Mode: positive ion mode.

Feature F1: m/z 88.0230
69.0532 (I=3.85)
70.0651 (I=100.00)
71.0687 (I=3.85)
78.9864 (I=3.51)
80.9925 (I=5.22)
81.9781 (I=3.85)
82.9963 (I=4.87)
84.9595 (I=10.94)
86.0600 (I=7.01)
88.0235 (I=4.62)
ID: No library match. No confident formula. Eluted at 43 s.

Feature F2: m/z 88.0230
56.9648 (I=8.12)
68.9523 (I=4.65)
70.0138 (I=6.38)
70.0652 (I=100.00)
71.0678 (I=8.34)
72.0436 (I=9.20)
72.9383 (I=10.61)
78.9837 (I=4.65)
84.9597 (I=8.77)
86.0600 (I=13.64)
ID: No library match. No confident formula. Eluted at 44 s.

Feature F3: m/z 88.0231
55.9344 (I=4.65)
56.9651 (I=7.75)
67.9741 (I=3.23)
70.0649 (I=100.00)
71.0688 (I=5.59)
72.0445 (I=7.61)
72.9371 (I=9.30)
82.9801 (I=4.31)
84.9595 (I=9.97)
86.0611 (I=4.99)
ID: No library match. No confident formula. Eluted at 45 s.

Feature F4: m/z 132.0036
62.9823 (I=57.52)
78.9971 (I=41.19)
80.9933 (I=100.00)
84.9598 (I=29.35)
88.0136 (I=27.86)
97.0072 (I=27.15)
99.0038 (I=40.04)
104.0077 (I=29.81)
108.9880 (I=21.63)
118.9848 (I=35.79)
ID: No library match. No confident formula. Losses from the precursor: CO2 to 88.0136. Eluted at 52 s.

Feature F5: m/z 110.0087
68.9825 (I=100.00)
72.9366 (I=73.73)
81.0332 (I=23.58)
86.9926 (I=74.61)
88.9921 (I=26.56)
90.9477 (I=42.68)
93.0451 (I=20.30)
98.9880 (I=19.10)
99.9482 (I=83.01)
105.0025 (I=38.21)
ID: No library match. No confident formula. Eluted at 54 s.

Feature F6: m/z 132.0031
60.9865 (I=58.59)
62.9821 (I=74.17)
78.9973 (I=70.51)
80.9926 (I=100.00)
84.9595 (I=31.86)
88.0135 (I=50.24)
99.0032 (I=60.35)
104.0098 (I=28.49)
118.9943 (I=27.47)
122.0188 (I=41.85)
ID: Likely metal adduct ion. Estimated probability 0.74. Eluted at 57 s.

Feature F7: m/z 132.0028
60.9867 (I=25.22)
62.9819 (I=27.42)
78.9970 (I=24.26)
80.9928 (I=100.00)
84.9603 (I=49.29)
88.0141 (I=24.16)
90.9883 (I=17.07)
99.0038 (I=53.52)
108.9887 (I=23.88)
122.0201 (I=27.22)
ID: Likely metal adduct ion. Estimated probability 0.74. Eluted at 58 s.

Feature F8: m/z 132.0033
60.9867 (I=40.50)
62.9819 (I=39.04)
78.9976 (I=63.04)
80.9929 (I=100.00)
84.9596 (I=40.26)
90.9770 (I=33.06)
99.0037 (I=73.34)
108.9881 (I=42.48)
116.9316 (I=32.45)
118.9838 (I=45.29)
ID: Likely metal adduct ion. Estimated probability 0.74. Eluted at 62 s.

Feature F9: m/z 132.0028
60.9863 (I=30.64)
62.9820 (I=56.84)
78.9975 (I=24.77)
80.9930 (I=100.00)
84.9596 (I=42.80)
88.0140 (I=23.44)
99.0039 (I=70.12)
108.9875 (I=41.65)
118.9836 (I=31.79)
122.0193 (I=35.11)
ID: Likely metal adduct ion. Estimated probability 0.74. Eluted at 65 s.

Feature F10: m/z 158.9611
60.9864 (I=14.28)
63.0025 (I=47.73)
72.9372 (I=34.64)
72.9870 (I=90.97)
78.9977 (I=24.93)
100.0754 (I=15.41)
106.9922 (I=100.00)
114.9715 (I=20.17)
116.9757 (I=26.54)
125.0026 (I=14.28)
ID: Likely inorganic or metal-containing ion. Estimated probability 0.80. Eluted at 66 s.

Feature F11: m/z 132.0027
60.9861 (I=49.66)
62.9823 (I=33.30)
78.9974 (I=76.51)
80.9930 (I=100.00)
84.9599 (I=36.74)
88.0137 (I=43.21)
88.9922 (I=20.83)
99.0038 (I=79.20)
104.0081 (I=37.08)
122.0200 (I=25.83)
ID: Likely metal adduct ion. Estimated probability 0.74. Eluted at 67 s.

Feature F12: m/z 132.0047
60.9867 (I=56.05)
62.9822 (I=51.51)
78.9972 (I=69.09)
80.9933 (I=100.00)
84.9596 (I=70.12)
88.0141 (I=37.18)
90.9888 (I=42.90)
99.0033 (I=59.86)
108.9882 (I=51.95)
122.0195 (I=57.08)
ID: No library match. No confident formula. Eluted at 70 s.

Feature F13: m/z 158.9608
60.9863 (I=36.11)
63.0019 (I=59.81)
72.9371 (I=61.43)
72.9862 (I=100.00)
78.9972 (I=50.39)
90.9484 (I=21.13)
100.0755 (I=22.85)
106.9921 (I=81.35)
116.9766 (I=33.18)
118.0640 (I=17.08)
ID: Likely inorganic or metal-containing ion. Estimated probability 0.80. Eluted at 71 s.

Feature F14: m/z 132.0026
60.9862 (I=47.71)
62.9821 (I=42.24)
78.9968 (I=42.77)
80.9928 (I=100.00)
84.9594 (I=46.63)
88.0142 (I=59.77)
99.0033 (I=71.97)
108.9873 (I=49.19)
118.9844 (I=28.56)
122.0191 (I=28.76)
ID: Likely metal adduct ion. Estimated probability 0.74. Eluted at 73 s.

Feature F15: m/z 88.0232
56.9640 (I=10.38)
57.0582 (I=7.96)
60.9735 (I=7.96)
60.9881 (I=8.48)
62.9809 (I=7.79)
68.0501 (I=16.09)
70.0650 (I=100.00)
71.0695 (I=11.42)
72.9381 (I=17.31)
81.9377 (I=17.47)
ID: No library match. No confident formula. Eluted at 81 s.

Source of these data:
Organism: Pseudomonas putida
Instrument: maXis
Preparation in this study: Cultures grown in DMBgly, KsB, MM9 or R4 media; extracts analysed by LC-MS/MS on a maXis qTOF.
Sample: medium: DMBgly; strain: BW11M1
Study: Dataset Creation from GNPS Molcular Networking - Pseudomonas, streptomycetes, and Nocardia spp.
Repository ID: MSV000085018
